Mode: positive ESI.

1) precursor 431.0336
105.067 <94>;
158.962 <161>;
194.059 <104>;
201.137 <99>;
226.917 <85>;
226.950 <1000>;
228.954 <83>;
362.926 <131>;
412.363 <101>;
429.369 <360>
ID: Likely inorganic or metal-containing ion. This scan alone may not settle the call. (p = 0.74). It comes off at 650 s.

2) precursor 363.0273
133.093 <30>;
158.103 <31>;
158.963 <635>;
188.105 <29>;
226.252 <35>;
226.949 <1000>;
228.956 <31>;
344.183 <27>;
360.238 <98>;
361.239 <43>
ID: Likely inorganic or metal-containing ion. (p = 0.80). It comes off at 694 s.

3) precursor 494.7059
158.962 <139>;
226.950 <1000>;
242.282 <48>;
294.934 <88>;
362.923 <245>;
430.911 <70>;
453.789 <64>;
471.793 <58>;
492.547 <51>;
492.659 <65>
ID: Likely inorganic or metal-containing ion. (p = 0.80). It comes off at 732 s.

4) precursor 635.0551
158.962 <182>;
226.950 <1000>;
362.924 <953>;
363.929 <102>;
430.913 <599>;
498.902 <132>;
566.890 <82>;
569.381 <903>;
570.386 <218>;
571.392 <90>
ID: Likely inorganic or metal-containing ion. (p = 0.80). It comes off at 689 s.

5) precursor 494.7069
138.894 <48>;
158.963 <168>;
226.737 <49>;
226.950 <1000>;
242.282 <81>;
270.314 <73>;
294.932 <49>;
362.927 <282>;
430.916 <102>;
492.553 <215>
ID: Likely inorganic or metal-containing ion. (p = 0.80). It comes off at 730 s.

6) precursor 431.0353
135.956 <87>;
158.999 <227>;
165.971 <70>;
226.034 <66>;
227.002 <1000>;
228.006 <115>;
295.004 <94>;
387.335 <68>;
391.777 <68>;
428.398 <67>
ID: Likely inorganic or metal-containing ion. This scan alone may not settle the call. (p = 0.58). It comes off at 715 s.

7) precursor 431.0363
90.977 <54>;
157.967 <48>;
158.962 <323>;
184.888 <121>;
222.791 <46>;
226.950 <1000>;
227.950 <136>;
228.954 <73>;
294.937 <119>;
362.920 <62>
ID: Likely inorganic or metal-containing ion. (p = 0.80). It comes off at 747 s.

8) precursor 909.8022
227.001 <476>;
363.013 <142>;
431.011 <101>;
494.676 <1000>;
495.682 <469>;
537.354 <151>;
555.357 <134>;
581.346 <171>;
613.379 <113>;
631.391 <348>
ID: Best ion formula, uncertain: C59H105O6+. This ion alone may not settle the call. Much of the strong signal is not assigned to this ion. It comes off at 662 s.

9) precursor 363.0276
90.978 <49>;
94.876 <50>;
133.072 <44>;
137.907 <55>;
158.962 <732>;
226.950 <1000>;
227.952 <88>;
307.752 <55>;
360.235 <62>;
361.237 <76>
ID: Likely inorganic or metal-containing ion. (p = 0.80). It comes off at 695 s.

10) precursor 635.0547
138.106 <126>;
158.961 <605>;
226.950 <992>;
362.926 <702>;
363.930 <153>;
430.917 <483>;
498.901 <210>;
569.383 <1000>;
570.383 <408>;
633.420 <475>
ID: Likely inorganic or metal-containing ion. (p = 0.80). It comes off at 688 s.

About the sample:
Organism or sample type: Cyanobacteria
Instrument: maXis
Preparation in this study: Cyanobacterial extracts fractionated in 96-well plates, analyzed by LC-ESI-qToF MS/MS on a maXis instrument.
This injection: method: LC-ESI-qToF MS/MS, maXis
Data set: Cyanobacteria
